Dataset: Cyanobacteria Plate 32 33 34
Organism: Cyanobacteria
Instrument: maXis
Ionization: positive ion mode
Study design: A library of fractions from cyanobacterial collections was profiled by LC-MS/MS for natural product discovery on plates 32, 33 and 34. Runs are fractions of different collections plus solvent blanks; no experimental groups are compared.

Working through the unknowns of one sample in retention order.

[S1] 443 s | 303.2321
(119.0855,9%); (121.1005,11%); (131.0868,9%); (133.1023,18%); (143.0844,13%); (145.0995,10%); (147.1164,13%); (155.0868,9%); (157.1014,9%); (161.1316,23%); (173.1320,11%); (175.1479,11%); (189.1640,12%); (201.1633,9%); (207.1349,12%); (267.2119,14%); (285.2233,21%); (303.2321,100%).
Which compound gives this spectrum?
Probably FA 20:5, C20H30O2, as [M+H]+.

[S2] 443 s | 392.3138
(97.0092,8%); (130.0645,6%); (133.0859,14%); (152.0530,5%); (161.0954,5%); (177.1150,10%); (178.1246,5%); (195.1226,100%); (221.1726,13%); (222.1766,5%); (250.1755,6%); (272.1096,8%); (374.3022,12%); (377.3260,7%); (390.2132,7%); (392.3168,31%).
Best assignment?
Mass differences fit H2O to 374.3022. Small ions: 130.0645 C9H8N+. Formula candidates: C19H42N3O5+ (63% of fragment height). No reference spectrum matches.

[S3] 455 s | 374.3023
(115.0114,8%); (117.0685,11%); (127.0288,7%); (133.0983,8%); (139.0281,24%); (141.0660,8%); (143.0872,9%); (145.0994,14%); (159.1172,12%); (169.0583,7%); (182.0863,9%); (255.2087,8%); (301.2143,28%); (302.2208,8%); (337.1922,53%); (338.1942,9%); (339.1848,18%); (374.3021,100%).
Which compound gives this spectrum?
Small ions: 159.1172 C12H15+. No formula scored well. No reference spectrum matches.

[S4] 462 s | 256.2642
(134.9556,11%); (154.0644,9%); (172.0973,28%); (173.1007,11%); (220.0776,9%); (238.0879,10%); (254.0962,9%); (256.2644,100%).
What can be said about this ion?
Tentative composition C16H34NO+. A better scan would help confirm this.

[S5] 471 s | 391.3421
(133.0847,15%); (149.0228,11%); (151.0949,12%); (195.1235,100%) [C8H19O5+]; (196.1290,7%); (376.2316,7%).
What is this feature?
Tentatively 2-[2-[2-(2-tetradecoxyethoxy)ethoxy]ethoxy]ethanol, CCCCCCCCCCCCCCOCCOCCOCCOCCO or a related isomer (C22H46O5, [M+H]+). Class: Organooxygen compounds.
Structure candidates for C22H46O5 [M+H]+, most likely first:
- 2-[2-[2-(2-tetradecoxyethoxy)ethoxy]ethoxy]ethanol, CCCCCCCCCCCCCCOCCOCCOCCOCCO: 0.58
- something else: 0.42

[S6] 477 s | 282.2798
(111.0792,6%); (111.1157,6%) [C8H15+]; (114.0916,4%) [C6H12NO+]; (121.1012,5%) [C9H13+]; (128.1071,6%) [C7H14NO+]; (135.1164,5%) [C10H15+]; (139.1133,6%); (149.1329,8%) [C11H17+]; (163.1472,7%); (170.1561,5%); (191.1808,5%); (209.1900,4%) [C14H25O+]; (212.1997,4%) [C13H26NO+]; (247.2424,26%) [C18H31+]; (248.2461,4%); (265.2516,29%) [C18H33O+]; (266.2568,8%); (282.2799,100%) [C18H36NO+ (precursor)].
Annotation?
Tentatively the lipid FA 18:1 amide (C18H35NO, [M+H]+).

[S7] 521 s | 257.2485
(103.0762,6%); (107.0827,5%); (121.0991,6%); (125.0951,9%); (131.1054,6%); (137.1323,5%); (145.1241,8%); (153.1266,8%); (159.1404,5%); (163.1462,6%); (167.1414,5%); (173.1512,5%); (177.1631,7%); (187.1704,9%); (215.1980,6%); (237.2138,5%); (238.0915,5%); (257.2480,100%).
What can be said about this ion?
Ion formula C16H33O2+; adduct and structure open.

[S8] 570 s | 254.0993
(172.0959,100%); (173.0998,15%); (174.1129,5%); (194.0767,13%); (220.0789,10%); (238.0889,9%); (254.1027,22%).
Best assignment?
Mass differences fit C2H4O2 to 194.0767. Small ions: 174.1129 C8H16NO3+. No formula scored well. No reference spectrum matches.

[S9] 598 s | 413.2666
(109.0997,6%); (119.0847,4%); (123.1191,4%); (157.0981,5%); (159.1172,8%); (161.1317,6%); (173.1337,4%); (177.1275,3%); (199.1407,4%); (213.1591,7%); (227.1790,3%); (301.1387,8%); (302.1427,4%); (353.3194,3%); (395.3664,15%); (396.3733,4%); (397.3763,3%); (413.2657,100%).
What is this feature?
Likely formula C24H38O4 ([M+Na]+, ion C24H38NaO4+).

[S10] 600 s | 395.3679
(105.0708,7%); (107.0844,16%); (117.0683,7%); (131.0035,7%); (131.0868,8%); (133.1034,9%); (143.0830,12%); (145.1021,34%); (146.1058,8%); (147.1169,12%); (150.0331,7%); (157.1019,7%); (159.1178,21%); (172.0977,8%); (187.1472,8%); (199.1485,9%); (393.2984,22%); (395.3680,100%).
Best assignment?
Tentative composition C29H47+.

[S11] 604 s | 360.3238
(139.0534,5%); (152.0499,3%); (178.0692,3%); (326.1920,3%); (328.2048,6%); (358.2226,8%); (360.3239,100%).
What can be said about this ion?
Ion formula C22H43NNaO+; adduct and structure open. Another ion of the same compound would help confirm this.

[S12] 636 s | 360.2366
(117.0731,4%) [C6H13S+]; (134.0945,3%); (140.0532,7%) [C7H10NS+]; (148.1149,5%) [C7H18NS+]; (152.0516,14%); (154.0496,6%); (164.0532,7%) [C9H10NS+]; (166.0703,7%); (167.0740,4%) [C12H9N+•]; (178.0679,5%) [C10H12NS+]; (181.0931,14%) [C10H15NS+•]; (186.1147,3%); (226.9481,3%); (260.1441,4%); (298.8847,4%); (328.2108,12%) [C21H30NS+]; (358.2400,6%); (360.2354,100%) [C22H34NOS+ (precursor)].
Which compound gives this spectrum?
Likely formula C22H33NOS ([M+H]+, ion C22H34NOS+).
Structure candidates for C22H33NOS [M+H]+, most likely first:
- Curacin D, C=CCC(CCC=CC=CCCC=CC1CSC(C2CC2C)=N1)OC: 0.43
- C=CCC(CCC(C)=CC=CCCC=CC1CSC(C2CC2)=N1)OC: 0.12
- C=CCC(O)CCC(C)=CC=CCCC=CC1CSC(C2CC2C)=N1: 0.11
- something else: 0.34

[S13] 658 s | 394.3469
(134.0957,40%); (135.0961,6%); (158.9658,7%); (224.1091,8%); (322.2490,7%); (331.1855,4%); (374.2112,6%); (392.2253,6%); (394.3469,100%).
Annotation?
Ion formula C28H44N+; adduct and structure open. A better scan would help confirm this.

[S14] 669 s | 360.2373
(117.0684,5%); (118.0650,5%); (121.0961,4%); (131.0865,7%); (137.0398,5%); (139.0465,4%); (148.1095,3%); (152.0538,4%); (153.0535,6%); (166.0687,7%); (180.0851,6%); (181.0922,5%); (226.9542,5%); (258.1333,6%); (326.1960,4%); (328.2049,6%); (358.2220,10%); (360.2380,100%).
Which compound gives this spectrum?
Tentative composition C22H34NOS+. A better scan would help confirm this.

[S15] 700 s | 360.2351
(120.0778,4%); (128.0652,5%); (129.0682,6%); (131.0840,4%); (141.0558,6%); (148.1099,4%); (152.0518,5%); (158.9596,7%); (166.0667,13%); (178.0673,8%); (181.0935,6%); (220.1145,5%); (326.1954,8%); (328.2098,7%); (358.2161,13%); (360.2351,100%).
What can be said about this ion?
Tentative composition C22H34NOS+. A better scan would help confirm this.

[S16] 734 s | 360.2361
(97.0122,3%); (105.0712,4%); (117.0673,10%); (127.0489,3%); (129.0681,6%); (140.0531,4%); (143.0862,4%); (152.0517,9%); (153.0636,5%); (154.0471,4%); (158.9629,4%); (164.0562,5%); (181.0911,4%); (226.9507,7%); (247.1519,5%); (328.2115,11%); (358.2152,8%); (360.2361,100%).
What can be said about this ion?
Tentative composition C22H34NOS+. A better scan would help confirm this.

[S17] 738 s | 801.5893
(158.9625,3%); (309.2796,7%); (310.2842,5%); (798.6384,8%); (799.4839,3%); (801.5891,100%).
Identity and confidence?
Tentative composition C46H82NaO9+. Another ion of the same compound would help confirm this.
